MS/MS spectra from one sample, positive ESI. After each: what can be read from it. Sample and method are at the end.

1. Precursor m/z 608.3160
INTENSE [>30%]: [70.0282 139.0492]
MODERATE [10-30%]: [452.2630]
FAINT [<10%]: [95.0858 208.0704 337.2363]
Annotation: Small ions: 139.0492 C6H7N2O2+, 95.0858 C7H11+, 70.0282 C3H4NO+. Candidate ion formulas, none certain: C30H46N3O10+, score 0.21. Retention time: 11.1 min.

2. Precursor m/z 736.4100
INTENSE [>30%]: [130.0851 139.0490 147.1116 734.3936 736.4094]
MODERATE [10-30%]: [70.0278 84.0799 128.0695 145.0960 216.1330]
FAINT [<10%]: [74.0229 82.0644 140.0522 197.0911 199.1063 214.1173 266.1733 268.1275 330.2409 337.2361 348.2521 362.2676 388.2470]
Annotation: Small ions: 147.1116 C6H15N2O2+, 145.0960 C6H13N2O2+, 139.0490 C6H7N2O2+, 84.0799 C5H10N+, 70.0278 C3H4NO+. Often a marker: 84.0799 (lysine or pipecolate immonium); isomers are possible. Retention time: 9.6 min.

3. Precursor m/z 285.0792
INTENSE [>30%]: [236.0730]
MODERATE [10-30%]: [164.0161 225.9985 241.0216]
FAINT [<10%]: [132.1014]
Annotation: Likely formula C13H17NO2S2 ([M+H]+, ion C13H18NO2S2+). The selected precursor is its M+1 isotope peak. Retention time: 10.4 min.

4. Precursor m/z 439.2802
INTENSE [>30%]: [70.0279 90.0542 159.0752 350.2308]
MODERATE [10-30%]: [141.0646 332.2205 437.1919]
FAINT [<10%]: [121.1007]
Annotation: Tentative composition C23H39N2O6+. Retention time: 10.7 min.
Annotated peaks: 350.2308 = C20H32NO4+ loss of C3H7NO2; 332.2205 = C20H30NO3+; 159.0752 = C6H11N2O3+; 141.0646 = C6H9N2O2+; 121.1007 = C9H13+; 90.0542 = C3H8NO2+; 70.0279 = C3H4NO+

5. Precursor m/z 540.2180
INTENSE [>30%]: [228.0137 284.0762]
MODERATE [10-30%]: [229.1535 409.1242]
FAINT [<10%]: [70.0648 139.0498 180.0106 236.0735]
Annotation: Candidate ion formulas, none certain: C25H38N3O6S2+, score 0.26. Retention time: 9.9 min.

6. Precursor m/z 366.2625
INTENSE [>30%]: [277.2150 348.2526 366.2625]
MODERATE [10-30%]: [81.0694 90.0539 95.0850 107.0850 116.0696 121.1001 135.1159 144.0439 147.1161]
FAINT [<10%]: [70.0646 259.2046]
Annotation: A weak lead: FA 18:3;O amide of alanine, C21H35NO4, [M+H]+. Retention time: 10.3 min.
Annotated peaks: 366.2625 = precursor; 348.2526 = C21H34NO3+ loss of H2O; 277.2150 = C18H29O2+ loss of C3H7NO2; 259.2046 = C18H27O+; 147.1161 = C11H15+; 144.0439 = C9H6NO+; 135.1159 = C10H15+; 121.1001 = C9H13+; 116.0696 = C5H10NO2+; 107.0850 = C8H11+; 95.0850 = C7H11+; 90.0539 = C3H8NO2+; 81.0694 = C6H9+; 70.0646 = C4H8N+

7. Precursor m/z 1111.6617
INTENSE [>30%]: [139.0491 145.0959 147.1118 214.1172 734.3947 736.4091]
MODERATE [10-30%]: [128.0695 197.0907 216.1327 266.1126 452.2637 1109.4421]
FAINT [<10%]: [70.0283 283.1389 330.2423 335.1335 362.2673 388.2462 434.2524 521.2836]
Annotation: Small ions: 147.1118 C6H15N2O2+, 145.0959 C6H13N2O2+, 139.0491 C6H7N2O2+. Retention time: 9.6 min.

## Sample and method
Species: Burkholderia cenocepacia
Mass spectrometer: impact II
Preparation in this study: Cultures extracted by ethyl acetate liquid-liquid or C18 SPE; dried extracts in 80% MeOH; Kinetex C18 UHPLC, water/MeCN with formic acid, Bruker Impact II Qq-TOF, positive ESI, data-dependent MS/MS.
Study design: Three clinical Burkholderia cenocepacia strains were grown in synthetic cystic fibrosis sputum medium (SCFM2) and LB, with or without trimethoprim, and harvested at 24 and 48 h. The study compares secondary metabolite production across medium, antibiotic and strain.
Dose: 30 uM
Strain: C5424
Time: 48 h
Medium: LB
Extract: C18 solid-phase extraction
Project: Burkholderia trimethoprim SCFM2vsLB
MassIVE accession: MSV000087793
